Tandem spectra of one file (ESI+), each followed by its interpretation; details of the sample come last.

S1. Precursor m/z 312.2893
strong (>30%): 60.0449 [C2H6NO+] 95.0859 [C7H11+] 312.2901 [C19H38NO2+ precursor]
medium (5-30%): 67.0548 [C5H7+] 69.0703 [C5H9+] 81.0705 [C6H9+] 83.0859 [C6H11+] 97.1014 [C7H13+] 109.1010 [C8H13+] 123.1168 [C9H15+] 192.9108 210.9221 248.9019 252.2699 266.9112 270.2801 [C17H36NO+]
-> A weak lead: Cer 19:0;O2, C19H39NO3, [M+H-H2O]+. Confidence 0.51. Retention 394 s.

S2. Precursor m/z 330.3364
strong (>30%): 330.3365 [C20H44NO2+ precursor]
medium (5-30%): 60.0448 [C2H6NO+] 76.0396 [C2H6NO2+] 312.2892
weak (<5%): 57.0549 67.0549 [C5H7+] 70.0653 [C4H8N+] 81.0700 [C6H9+] 88.0757 [C4H10NO+] 95.0855 [C7H11+] 106.0863 [C4H12NO2+] 121.1013 [C9H13+] 252.2699 270.2776 298.2497 305.3314 312.3236
-> Ion formula C20H44NO2+; adduct and structure open. Confidence 0.95. Retention 390 s.

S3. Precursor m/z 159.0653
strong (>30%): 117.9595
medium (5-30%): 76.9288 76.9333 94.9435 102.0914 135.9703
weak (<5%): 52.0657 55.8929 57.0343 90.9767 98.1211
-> Reads as inorganic or metal-containing ion. Confidence 0.80. Retention 391 s.

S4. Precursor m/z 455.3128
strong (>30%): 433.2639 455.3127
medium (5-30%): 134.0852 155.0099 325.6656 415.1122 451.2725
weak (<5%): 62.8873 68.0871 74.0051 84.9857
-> Ion formula C27H44NaO4+; adduct and structure open. This ion alone may not settle the call. Retention 405 s.

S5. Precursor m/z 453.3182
strong (>30%): 115.0366 [C3H8NaO3+] 453.3183 [C24H46NaO6+ precursor]
weak (<5%): 84.0475 127.8959 214.9602 291.7120 295.1666 439.2303
-> C24H46NaO6+; most likely C24H46O6 as [M+Na]+. No structure assigned. This scan alone may not settle the call. Confidence 0.92. Retention 394 s.

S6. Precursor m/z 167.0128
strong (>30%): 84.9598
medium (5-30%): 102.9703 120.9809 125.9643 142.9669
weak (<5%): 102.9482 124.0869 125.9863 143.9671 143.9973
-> Reads as inorganic or metal-containing ion. Confidence 0.80. Retention 409 s.

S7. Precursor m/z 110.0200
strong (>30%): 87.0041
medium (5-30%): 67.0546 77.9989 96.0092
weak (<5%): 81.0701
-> Reads as magnesium adduct ion (MgC2H4N3O+). This scan alone may not settle the call. Confidence 0.90. Retention 406 s.

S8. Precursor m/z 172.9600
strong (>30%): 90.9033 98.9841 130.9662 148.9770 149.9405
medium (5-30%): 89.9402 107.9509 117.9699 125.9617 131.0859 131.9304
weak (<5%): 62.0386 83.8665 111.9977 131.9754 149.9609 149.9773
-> Reads as inorganic or metal-containing ion. Confidence 0.80. Retention 396 s.

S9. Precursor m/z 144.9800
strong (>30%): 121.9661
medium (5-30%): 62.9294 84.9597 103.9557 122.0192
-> Reads as inorganic or metal-containing ion. Confidence 0.80. Retention 403 s.

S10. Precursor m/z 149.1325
strong (>30%): 81.0701 [C6H9+] 93.0700 [C7H9+] 107.0856 [C8H11+] 121.0285 149.1326 [C11H17+ precursor]
medium (5-30%): 65.0390 [C5H5+] 67.0546 [C5H7+] 69.0703 [C5H9+] 79.0545 [C6H7+] 91.0542 [C7H7+] 93.0335 105.0697 [C8H9+] 121.1012 [C9H13+]
weak (<5%): 55.0548 83.0857 [C6H11+] 95.0855 [C7H11+] 105.0331 108.0888 122.0317
-> Ion formula C11H17+; adduct and structure open. Confidence 1.00. Retention 405 s.

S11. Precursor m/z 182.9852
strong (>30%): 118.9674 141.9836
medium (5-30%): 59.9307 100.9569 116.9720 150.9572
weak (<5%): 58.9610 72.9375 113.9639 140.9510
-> Reads as inorganic or metal-containing ion. Confidence 0.80. Retention 407 s.

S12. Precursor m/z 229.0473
strong (>30%): 98.9841 [H4O4P+] 155.0104 [C3H8O5P+]
weak (<5%): 203.0559
-> Best ion formula, uncertain: C6H14O7P+. Confidence 0.82. Retention 399 s.
Possible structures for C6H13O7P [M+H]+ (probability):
- O=P1(OC(CO)CO)OCC(O)CO1 (10%)
- O=P1(OCC(O)CO)OCC(O)CO1 (4%)
- other (86%)

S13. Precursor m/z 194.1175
strong (>30%): 135.0440 [C8H7O2+] 194.1175 [C11H16NO2+ precursor]
medium (5-30%): 58.0656 [C3H8N+] 71.9522 111.9684 112.9667 112.9784 129.9786 130.9888 135.1168 [C10H15+] 148.9775
weak (<5%): 70.9421 81.0700 [C6H9+] 93.0699 [C7H9+] 95.0855 107.0494 130.9667 133.1010 136.0474 149.1328 177.1277
-> C11H16NO2+; most likely C11H16NO2 as [M]+. No structure assigned. Confidence 0.79. Retention 404 s.
Possible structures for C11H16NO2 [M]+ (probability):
- (4-carboxyphenyl)methyl-trimethylazanium, C[N+](C)(C)Cc1ccc(C(=O)O)cc1 (48%)
- (3-carboxyphenyl)methyl-trimethylazanium, C[N+](C)(C)Cc1cccc(C(=O)O)c1 (3%)
- other (49%)

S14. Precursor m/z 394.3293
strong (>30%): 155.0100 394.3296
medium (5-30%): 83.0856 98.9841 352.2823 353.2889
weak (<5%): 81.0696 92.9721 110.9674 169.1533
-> Mass differences fit C3H6 to 352.2823. By mass alone: 83.0856 C6H11+, 81.0696 C6H9+. Retention 398 s.

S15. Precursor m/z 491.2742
strong (>30%): 176.9922 [C3H7NaO5P+] 195.0025 [C3H9NaO6P+] 251.0285 [C6H13NaO7P+] 491.2741 [C22H45NaO8P+ precursor]
medium (5-30%): 399.2284
weak (<5%): 321.1046
-> Probably LPG O-16:1, C22H45O8P, as [M+Na]+. Confidence 0.70. Retention 398 s.

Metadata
Sample origin: Rattus
MS platform: Q Exactive
Preparation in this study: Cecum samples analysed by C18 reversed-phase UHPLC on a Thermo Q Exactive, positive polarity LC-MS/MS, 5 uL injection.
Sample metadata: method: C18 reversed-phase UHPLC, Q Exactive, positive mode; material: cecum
Project: SEED - Rat Cecum
Tags: SEED, CMI, rat, cecum
Accession: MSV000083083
